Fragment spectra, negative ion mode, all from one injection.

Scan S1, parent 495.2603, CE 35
{"peakList": [[157.0136, 3], [175.0238, 7], [303.2319, 6, "C20H31O2-"], [319.1894, 9], [319.2275, 46, "C20H31O3-"], [320.2305, 7], [358.8609, 4], [369.1820, 3], [377.2321, 11, "C22H33O5-"], [426.8455, 3], [427.1790, 47], [427.8583, 16], [428.1814, 11], [433.2588, 80, "C25H37O6- loss of CH2O3"], [434.2630, 12], [449.1488, 14], [451.1435, 3], [451.2698, 18, "C25H39O7- loss of CO2"], [452.2723, 4], [477.2487, 100, "C26H37O8- loss of H2O"], [478.2529, 16]]}
Ion formula probably C26H39O9-. Estimated probability 0.55.

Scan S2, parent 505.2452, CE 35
{"peakList": [[164.9171, 6], [175.0242, 14, "C6H7O6-"], [285.1861, 14, "C19H25O2-"], [299.2013, 100, "C20H27O2-"], [299.8898, 7], [300.2047, 18], [306.9914, 6], [311.2012, 9, "C21H27O2-"], [329.1764, 19, "C20H25O4-"], [329.2116, 23, "C21H29O3-"], [329.2330, 19], [329.2690, 9], [368.8891, 25], [385.1689, 20], [436.8183, 32], [436.8773, 7], [437.0369, 28], [437.8134, 30], [437.9692, 9], [438.0376, 5], [446.2919, 6], [459.8303, 7], [460.1504, 7], [461.1572, 7], [461.2178, 32, "C25H33O8- loss of C2H4O"], [461.2536, 6, "C26H37O7- loss of CO2"], [477.8403, 12], [487.2331, 13, "C27H35O8- loss of H2O"]]}
Ion formula probably C27H37O9-. Estimated probability 0.57.
Structure candidates for C27H38O9 [M-H]-, most likely first: CCCCCc1cc(O)c2c(c1)OC(C)(C)C1CCC(C(=O)OC3OC(CO)C(O)C(O)C3O)=CC21 (0.15); CCCCc1cc2c(c(OC3OC(O)C(O)C(O)C3CO)c1C(=O)O)C1C=C(C)CCC1C(C)(C)O2 (0.07); C=C(C)C1CCC(C)=CC1c1c(O)cc(CCCC)c(C(=O)O)c1OC1OC(O)C(O)C(O)C1CO (0.04); other (0.74)

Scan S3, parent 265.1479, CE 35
{"peakList": [[96.9595, 100, "HO4S-"], [219.8449, 5], [265.1474, 4, "C12H25O4S- (precursor)"]]}
Likely formula C12H26O4S ([M-H]-, ion C12H25O4S-). Estimated probability 0.73.
Structure candidates for C12H26O4S [M-H]-, most likely first: Dodecyl sulfate, CCCCCCCCCCCCOS(=O)(=O)O (0.26); 2-butyloctyl hydrogen sulfate, CCCCCCC(CCCC)COS(=O)(=O)O (0.04); 2-methylundecyl hydrogen sulfate, CCCCCCCCCC(C)COS(=O)(=O)O (0.04); dodecan-4-yl hydrogen sulfate, CCCCCCCCC(CCC)OS(=O)(=O)O (0.04); 7-methylundecyl hydrogen sulfate, CCCCC(C)CCCCCCOS(=O)(=O)O (0.04); other (0.58)

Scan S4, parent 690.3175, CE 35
{"peakList": [[514.2838, 100, "C26H44NO7S-"], [515.2870, 20]]}
Likely formula C32H53NO13S ([M-H]-, ion C32H52NO13S-). Estimated probability 0.82.
Structure candidates for C32H53NO13S [M-H]-, most likely first: CC(CCC(=O)NCCS(=O)(=O)O)C1CCC2C3C(O)CC4CC(OC5OC(C(=O)O)C(O)C(O)C5O)CCC4(C)C3CC(O)C12C (in silico) (0.10); other (0.90)

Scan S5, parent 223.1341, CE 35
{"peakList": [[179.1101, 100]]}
Likely formula C13H20O3 ([M-H]-, ion C13H19O3-). Some main peaks are unassigned, so the spectrum may be mixed.

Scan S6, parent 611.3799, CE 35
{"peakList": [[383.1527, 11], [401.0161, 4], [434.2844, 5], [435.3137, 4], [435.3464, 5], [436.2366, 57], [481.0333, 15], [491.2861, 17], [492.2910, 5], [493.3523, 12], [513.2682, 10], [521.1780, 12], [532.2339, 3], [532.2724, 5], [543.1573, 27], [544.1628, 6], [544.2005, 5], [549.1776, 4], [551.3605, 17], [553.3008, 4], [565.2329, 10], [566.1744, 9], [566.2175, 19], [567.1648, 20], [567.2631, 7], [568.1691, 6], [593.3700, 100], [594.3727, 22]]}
Ion formula probably C33H55O10-.

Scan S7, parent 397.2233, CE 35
{"peakList": [[113.0234, 5], [157.0134, 11, "C6H5O5-"], [175.0237, 5], [260.9154, 3], [275.2010, 3], [279.1961, 5, "C17H27O3-"], [328.9032, 20], [329.8374, 4], [339.1995, 18], [351.1121, 15], [354.1708, 6], [379.2120, 100, "C21H31O6- loss of H2O"], [380.2152, 14], [397.2254, 14, "C21H33O7- (precursor)"]]}
Ion formula probably C21H33O7-. Estimated probability 0.79.

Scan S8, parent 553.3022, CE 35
{"peakList": [[175.0244, 5, "C6H7O6-"], [187.0066, 4], [193.0348, 7, "C6H9O7-"], [345.1705, 7, "C20H25O5-"], [365.0671, 4], [376.2161, 6], [377.0679, 3], [377.1969, 8, "C21H29O6-"], [377.2312, 6], [377.2692, 100, "C23H37O4-"], [378.1001, 8], [378.1961, 4], [378.2323, 9], [378.2726, 20], [391.2851, 7, "C24H39O4-"], [474.1745, 6], [485.2365, 5], [485.2745, 4], [486.1194, 6], [494.2877, 3], [495.2957, 52, "C27H43O8- loss of C2H2O2"], [496.2990, 12], [507.1901, 5], [509.2350, 5], [535.3279, 5]]}
Ion formula probably C29H45O10-. Estimated probability 0.59.

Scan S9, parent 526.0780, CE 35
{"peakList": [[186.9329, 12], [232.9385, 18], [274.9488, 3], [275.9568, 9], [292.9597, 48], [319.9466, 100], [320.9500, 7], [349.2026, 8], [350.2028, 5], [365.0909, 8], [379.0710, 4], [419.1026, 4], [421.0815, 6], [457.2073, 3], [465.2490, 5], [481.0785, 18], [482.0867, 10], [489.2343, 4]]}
Reads as inorganic or metal-containing ion. Estimated probability 0.80.

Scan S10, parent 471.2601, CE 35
{"peakList": [[175.0238, 10], [193.0346, 7, "C6H9O7-"], [295.1907, 14, "C17H27O4-"], [295.2272, 100, "C18H31O3-"], [296.2304, 11], [351.1631, 24], [403.1754, 18], [409.2590, 55, "C23H37O6- loss of CH2O3"], [410.2635, 7], [411.2387, 7, "C22H35O7- loss of C2H4O2"], [427.2698, 8, "C23H39O7- loss of CO2"], [453.1526, 6], [453.2488, 58, "C24H37O8- loss of H2O"], [454.2525, 11]]}
Ion formula probably C24H39O9-. Estimated probability 0.74.
Structure candidates for C24H40O9 [M-H]-, most likely first: CCCCCC(C=CC=CCCCCCCCC(=O)O)OC1OC(C(=O)O)C(O)C(O)C1O (0.14); other (0.86)

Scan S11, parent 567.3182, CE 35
{"peakList": [[175.0243, 4], [193.0349, 5, "C6H9O7-"], [391.2133, 7, "C22H31O6-"], [391.2849, 100, "C24H39O4-"], [392.2112, 39], [392.2882, 20], [430.8606, 6], [498.7865, 3], [498.8487, 7], [499.1422, 13], [499.2910, 5, "C26H43O9- loss of C4H4O"], [500.1443, 3], [505.3165, 51, "C29H45O7- loss of CH2O3"], [506.3206, 14], [507.2951, 4], [508.3401, 9], [509.2751, 3], [523.1847, 23], [523.3268, 6, "C29H47O8- loss of CO2"], [524.1869, 4], [549.3061, 32, "C30H45O9- loss of H2O"], [550.3097, 6]]}
[M-H]- of C30H48O10; a weak lead is deoxycholic acid 3-glucuronide, CC(CCC(=O)O)C1CCC2C3CCC4CC(OC5OC(C(=O)O)C(O)C(O)C5O)CCC4(C)C3CC(O)C12C or something close to it. Estimated probability 0.58.
Structure candidates for C30H48O10 [M-H]-, most likely first: deoxycholic acid 3-glucuronide, CC(CCC(=O)O)C1CCC2C3CCC4CC(OC5OC(C(=O)O)C(O)C(O)C5O)CCC4(C)C3CC(O)C12C (0.45); hyodeoxycholate 6-O-(beta-glucuronate), CC(CCC(=O)O)C1CCC2C3CC(OC4OC(C(=O)O)C(O)C(O)C4O)C4CC(O)CCC4(C)C3CCC12C (0.06); other (0.49)

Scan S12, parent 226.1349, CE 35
{"peakList": [[93.0455, 12, "C5H5N2-"], [118.0657, 5, "C8H8N-"], [132.0813, 4], [137.8986, 7], [145.0767, 41, "C9H9N2- loss of C5H7N"], [146.0799, 4], [156.0563, 4, "C9H6N3- loss of C5H10"], [157.0766, 4], [159.0924, 100, "C10H11N2- loss of C4H5N"], [160.0957, 13], [165.1280, 4], [172.0874, 5, "C10H10N3- loss of C4H6"], [173.1081, 11, "C11H13N2- loss of C3H3N"], [182.0720, 18, "C11H8N3- loss of C3H8"], [183.1386, 86], [184.0874, 4], [184.1421, 3], [185.1080, 10, "C12H13N2- loss of C2H3N"], [197.0957, 8], [199.1237, 17, "C13H15N2- loss of HCN"], [209.1180, 14], [210.1033, 18, "C13H12N3- loss of CH4"], [211.1115, 8]]}
Likely formula C14H17N3 ([M-H]-, ion C14H16N3-). Estimated probability 0.83.

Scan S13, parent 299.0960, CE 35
{"peakList": [[183.0117, 100, "C8H7O3S-"], [184.0188, 4], [212.0509, 13, "C10H12O3S-•"], [219.0659, 7, "C12H11O4- loss of C2H8OS"], [256.0408, 6], [281.0850, 6, "C14H17O4S- loss of H2O"], [299.0956, 50, "C14H19O5S- (precursor)"]]}
[M-H]- of C14H20O5S; a weak lead is 5-(4-sulfophenyl)octanoic acid, CCCC(CCCC(=O)O)c1ccc(S(=O)(=O)O)cc1 or something close to it. Estimated probability 0.51.
Structure candidates for C14H20O5S [M-H]-, most likely first: 5-(4-sulfophenyl)octanoic acid, CCCC(CCCC(=O)O)c1ccc(S(=O)(=O)O)cc1 (0.43); SPA-8C, CCC(CCCCC(=O)O)c1ccc(S(=O)(=O)O)cc1 (0.11); other (0.46)

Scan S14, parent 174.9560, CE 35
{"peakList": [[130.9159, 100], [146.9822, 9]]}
Reads as inorganic or metal-containing ion. A better scan would help confirm this. Estimated probability 0.78.

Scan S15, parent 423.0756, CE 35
{"peakList": [[341.1023, 4, "C19H17O6- loss of H2O3S"], [343.1181, 100, "C19H19O6- loss of SO3"], [344.1215, 18]]}
Ion formula probably C19H19O9S-. Estimated probability 0.51.
Structure candidates for C19H20O9S [M-H]-, most likely first: CCCc1cc(=O)c2c(OC)c(OC)c3cc(OS(=O)(=O)O)cc(OC)c3c2o1 (0.26); other (0.74)

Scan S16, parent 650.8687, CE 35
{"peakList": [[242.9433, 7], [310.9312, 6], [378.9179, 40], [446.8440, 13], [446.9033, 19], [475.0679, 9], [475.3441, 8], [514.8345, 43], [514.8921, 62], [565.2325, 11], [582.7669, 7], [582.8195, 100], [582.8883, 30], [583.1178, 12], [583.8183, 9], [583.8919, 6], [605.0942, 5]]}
Reads as inorganic or metal-containing ion. Estimated probability 0.65.

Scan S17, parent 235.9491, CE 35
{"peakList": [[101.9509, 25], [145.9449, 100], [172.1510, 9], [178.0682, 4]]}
Reads as inorganic or metal-containing ion. Estimated probability 0.80.

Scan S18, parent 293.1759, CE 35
{"peakList": [[96.9598, 18], [193.1595, 100, "C13H21O-"], [194.1629, 10], [213.0555, 5], [236.1053, 4], [249.1858, 77, "C16H25O2- loss of CO2"], [250.1892, 10], [265.0868, 4], [265.1781, 4]]}
Likely formula C17H26O4 ([M-H]-, ion C17H25O4-). Estimated probability 0.79.

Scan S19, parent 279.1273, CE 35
{"peakList": [[96.9597, 100, "HO4S-"]]}
Ion formula probably C12H23O5S-. Estimated probability 0.86.
